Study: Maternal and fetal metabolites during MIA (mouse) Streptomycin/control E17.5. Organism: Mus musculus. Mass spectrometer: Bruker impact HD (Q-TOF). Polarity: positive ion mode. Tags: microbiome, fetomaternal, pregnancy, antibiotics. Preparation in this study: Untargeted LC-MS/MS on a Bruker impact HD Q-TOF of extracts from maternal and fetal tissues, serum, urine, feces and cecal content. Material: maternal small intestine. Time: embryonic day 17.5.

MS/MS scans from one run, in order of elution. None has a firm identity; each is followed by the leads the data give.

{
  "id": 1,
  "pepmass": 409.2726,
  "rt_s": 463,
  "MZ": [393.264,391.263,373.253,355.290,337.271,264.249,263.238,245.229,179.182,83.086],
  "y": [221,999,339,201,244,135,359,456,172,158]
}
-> Precursor loses H2O to 391.263. By mass alone: 83.086 C6H11+. No confident formula. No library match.

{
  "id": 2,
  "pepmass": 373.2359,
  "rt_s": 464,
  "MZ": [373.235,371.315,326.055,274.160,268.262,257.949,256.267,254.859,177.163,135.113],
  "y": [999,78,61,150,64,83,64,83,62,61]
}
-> Ion formula C21H34NaO4+; adduct and structure open. Another ion of the same compound would help confirm this.

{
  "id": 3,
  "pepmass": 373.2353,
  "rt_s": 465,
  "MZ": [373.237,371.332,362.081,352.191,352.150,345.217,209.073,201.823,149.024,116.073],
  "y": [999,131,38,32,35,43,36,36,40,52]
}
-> Ion formula C21H34NaO4+; adduct and structure open. Another ion of the same compound would help confirm this.

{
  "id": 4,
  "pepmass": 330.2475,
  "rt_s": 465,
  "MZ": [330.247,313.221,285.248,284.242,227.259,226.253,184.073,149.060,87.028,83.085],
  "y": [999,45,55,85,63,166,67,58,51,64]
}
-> Precursor loses NH3 to 313.221, CH2O2 to 284.242. No confident formula. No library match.

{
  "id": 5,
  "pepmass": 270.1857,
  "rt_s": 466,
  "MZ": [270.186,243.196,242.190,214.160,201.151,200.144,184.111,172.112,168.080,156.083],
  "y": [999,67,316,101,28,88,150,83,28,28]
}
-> C18H24NO+; most likely C18H23NO as [M+H]+. No structure assigned. A better scan would help confirm this.
Peak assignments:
- 172.112 C12H14N+
- 200.144 C14H18N+
- 214.160 C15H20N+
- 242.190 C17H24N+
- 270.186 C18H24NO+ (precursor)

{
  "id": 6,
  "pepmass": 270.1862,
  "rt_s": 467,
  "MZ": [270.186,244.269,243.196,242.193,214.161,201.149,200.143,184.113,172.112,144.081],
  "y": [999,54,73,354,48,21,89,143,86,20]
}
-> Tentative composition C18H24NO+. A better scan would help confirm this.

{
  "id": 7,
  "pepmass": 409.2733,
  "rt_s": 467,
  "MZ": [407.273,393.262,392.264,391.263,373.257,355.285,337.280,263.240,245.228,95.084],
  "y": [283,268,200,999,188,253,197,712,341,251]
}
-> Tentative composition C27H37O3+. Some main peaks are unassigned, so the spectrum may be mixed.

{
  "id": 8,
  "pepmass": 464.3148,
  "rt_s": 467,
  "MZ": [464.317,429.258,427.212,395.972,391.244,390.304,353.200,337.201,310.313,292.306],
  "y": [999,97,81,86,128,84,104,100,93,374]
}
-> Ion formula C23H47NO6P+; adduct and structure open. A better scan would help confirm this.

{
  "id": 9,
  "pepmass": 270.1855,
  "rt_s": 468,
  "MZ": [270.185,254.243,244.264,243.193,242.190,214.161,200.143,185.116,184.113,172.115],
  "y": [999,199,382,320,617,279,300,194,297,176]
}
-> Tentative composition C18H24NO+.

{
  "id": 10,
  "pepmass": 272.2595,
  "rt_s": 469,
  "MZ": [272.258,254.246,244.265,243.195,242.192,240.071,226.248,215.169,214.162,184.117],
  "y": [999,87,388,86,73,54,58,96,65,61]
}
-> Tentative composition C16H34NO2+.

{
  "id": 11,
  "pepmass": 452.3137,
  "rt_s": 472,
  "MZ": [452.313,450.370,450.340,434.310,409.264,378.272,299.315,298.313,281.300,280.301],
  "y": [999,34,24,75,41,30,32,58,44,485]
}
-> Tentatively the lipid LPE O-17:1 (C22H46NO6P, [M+H]+).
Peak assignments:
- 280.301 C19H38N+
- 452.313 C22H47NO6P+ (precursor)

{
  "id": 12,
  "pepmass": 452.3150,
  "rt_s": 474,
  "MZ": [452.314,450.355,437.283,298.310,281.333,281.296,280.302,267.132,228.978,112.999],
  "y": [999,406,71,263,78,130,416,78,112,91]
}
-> Ion formula C22H47NO6P+; adduct and structure open. A better scan would help confirm this.

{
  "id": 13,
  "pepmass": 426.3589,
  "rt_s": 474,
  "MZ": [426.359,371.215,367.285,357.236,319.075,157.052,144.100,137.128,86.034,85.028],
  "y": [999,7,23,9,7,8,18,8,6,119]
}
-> Ion formula C25H48NO4+; adduct and structure open. A better scan would help confirm this.
Peak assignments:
- 85.028 C4H5O2+
- 367.285 C22H39O4+
- 426.359 C25H48NO4+ (precursor)

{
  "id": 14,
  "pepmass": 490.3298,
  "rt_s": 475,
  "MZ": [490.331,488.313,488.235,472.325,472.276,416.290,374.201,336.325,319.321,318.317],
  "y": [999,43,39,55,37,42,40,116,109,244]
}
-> Tentatively the lipid LPE O-20:3 (C25H48NO6P, [M+H]+).

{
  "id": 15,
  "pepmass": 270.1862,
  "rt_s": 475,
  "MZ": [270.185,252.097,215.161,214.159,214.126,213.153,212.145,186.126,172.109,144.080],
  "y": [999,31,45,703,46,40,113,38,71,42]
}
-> C18H24NO+; most likely C18H23NO as [M+H]+. No structure assigned. A better scan would help confirm this.
Peak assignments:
- 214.159 C15H20N+
- 270.185 C18H24NO+ (precursor)

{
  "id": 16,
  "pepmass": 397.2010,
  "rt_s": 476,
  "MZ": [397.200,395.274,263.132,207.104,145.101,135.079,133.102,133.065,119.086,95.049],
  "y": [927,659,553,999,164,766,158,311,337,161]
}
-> Tentative composition C24H29O5+. Another ion of the same compound would help confirm this. Some main peaks are unassigned, so the spectrum may be mixed.

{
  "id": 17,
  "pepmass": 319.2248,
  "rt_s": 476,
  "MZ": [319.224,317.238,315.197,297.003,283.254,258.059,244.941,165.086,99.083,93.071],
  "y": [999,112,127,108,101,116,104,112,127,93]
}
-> Ion formula C18H32NaO3+; adduct and structure open. Another ion of the same compound would help confirm this.

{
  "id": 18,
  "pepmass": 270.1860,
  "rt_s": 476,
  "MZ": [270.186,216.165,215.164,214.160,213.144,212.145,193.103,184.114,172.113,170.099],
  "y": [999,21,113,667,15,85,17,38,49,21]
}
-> C18H24NO+; most likely C18H23NO as [M+H]+. No structure assigned. A better scan would help confirm this.
Peak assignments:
- 172.113 C12H14N+
- 214.160 C15H20N+
- 270.186 C18H24NO+ (precursor)

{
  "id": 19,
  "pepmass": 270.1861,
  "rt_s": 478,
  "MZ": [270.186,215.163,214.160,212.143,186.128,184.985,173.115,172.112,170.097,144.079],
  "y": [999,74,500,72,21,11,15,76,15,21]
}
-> C18H24NO+; most likely C18H23NO as [M+H]+. No structure assigned.
Peak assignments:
- 172.112 C12H14N+
- 186.128 C13H16N+
- 212.143 C15H18N+
- 214.160 C15H20N+
- 270.186 C18H24NO+ (precursor)

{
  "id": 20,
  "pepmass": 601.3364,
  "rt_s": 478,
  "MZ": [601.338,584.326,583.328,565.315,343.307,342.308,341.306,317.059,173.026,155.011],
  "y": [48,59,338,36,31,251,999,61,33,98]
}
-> Likely the lipid LPI 18:0 (C27H53O12P, [M+H]+). A better scan would help confirm this.
Peak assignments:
- 155.011 C3H8O5P+
- 341.306 C21H41O3+
- 601.338 C27H54O12P+ (precursor)

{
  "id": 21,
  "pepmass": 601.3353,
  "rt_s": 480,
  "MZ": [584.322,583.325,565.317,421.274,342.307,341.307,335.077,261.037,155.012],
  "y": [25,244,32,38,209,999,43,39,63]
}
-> Likely the lipid LPI 18:0 (C27H53O12P, [M+H]+). A better scan would help confirm this.
Peak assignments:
- 341.307 C21H41O3+
- 583.325 C27H52O11P+

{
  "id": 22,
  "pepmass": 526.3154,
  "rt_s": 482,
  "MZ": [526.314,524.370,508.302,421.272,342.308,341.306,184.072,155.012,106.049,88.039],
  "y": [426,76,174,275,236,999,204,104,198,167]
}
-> Likely the lipid LPS 18:0 (C24H48NO9P, [M+H]+).
Peak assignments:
- 88.039 C3H6NO2+
- 155.012 C3H8O5P+
- 184.072 C9H12O4+•
- 341.306 C21H41O3+
- 421.272 C21H42O6P+
- 508.302 C24H47NO8P+
- 526.314 C24H49NO9P+ (precursor)

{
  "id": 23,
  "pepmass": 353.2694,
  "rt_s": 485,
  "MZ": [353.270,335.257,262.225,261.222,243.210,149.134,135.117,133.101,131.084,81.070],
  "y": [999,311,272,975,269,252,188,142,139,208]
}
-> Tentatively the lipid MG 18:3 (C21H36O4, [M+H]+).
Peak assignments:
- 81.070 C6H9+
- 133.101 C10H13+
- 135.117 C10H15+
- 149.134 C11H17+
- 243.210 C18H27+
- 261.222 C18H29O+
- 335.257 C21H35O3+
- 353.270 C21H37O4+ (precursor)

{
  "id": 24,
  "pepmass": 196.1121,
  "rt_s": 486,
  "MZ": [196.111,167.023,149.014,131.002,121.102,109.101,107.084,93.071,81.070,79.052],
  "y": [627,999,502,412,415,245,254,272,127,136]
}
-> No confident formula. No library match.

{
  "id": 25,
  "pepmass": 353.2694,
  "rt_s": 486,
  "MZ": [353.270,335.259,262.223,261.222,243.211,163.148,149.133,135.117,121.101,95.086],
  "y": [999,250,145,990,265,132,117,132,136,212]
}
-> Tentatively the lipid MG 18:3 (C21H36O4, [M+H]+).
Peak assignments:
- 95.086 C7H11+
- 121.101 C9H13+
- 135.117 C10H15+
- 149.133 C11H17+
- 163.148 C12H19+
- 243.211 C18H27+
- 261.222 C18H29O+
- 335.259 C21H35O3+
- 353.270 C21H37O4+ (precursor)

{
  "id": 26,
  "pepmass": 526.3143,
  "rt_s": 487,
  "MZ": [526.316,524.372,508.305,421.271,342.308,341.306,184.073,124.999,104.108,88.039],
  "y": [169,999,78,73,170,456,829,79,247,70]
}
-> Ion formula C24H49NO9P+; adduct and structure open. Class: Glycerophospholipids.
Peak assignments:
- 88.039 C3H6NO2+
- 104.108 C5H14NO+
- 184.073 C5H15NO4P+
- 341.306 C21H41O3+
- 421.271 C21H42O6P+
- 508.305 C24H47NO8P+
- 526.316 C24H49NO9P+ (precursor)

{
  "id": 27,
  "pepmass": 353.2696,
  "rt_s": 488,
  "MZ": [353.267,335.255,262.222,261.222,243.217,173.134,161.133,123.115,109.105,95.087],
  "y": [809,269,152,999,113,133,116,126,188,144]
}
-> Ion formula C21H37O4+; adduct and structure open. A better scan would help confirm this.

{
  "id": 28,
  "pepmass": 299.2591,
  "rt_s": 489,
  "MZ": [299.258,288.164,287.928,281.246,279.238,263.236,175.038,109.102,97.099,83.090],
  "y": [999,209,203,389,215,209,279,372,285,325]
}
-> Tentative composition C18H35O3+. Some main peaks are unassigned, so the spectrum may be mixed.

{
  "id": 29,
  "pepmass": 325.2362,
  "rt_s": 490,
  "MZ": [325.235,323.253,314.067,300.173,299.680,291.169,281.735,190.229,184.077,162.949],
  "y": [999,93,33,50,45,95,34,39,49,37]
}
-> Ion formula C17H34NaO4+; adduct and structure open. Another ion of the same compound would help confirm this.

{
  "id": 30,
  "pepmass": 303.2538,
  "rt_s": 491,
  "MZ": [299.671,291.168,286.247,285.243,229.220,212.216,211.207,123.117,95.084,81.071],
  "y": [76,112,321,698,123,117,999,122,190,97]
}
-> Ion formula C17H35O4+; adduct and structure open. A better scan would help confirm this.

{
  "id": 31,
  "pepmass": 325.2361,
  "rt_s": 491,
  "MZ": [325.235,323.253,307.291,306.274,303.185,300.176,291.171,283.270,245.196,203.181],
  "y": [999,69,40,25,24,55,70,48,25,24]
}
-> Ion formula C17H34NaO4+; adduct and structure open. Another ion of the same compound would help confirm this.

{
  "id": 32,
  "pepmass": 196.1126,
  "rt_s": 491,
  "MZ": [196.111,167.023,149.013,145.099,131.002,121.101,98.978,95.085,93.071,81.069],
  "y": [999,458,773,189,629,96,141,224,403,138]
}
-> Tentative composition C14H14N+. May be an in-source fragment. Some main peaks are unassigned, so the spectrum may be mixed.

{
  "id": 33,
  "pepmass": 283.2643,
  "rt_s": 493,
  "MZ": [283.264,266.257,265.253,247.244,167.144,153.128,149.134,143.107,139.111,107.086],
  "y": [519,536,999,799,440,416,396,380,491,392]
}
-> Ion formula C18H35O2+; adduct and structure open.

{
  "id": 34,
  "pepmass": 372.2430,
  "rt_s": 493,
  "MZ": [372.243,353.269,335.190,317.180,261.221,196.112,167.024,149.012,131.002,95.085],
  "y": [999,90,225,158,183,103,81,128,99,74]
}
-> By mass alone: 95.085 C7H11+. No confident formula. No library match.
